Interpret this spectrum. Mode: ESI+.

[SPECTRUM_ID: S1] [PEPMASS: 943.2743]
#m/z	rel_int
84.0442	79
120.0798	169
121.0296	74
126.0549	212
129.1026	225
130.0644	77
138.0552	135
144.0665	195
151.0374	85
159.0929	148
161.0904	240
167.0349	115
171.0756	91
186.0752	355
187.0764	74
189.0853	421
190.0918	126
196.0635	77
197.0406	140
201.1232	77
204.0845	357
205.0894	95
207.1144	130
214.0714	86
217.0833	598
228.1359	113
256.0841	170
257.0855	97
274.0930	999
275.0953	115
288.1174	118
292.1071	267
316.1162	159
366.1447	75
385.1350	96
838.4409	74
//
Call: Low-mass fragments fit 171.0756 C7H11N2O3+, 138.0552 C7H8NO2+, 130.0644 C9H8N+, 129.1026 C6H13N2O+, 126.0549 C6H8NO2+, 84.0442 C4H6NO+. RT = 236 s

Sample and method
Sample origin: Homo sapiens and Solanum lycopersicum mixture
MS platform: maXis
Study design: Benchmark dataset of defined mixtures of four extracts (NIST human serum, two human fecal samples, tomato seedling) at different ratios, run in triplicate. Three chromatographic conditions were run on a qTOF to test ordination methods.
Serum percent: 50
Extract: 70/30 methanol/water, SPE Oasis HLB
Material: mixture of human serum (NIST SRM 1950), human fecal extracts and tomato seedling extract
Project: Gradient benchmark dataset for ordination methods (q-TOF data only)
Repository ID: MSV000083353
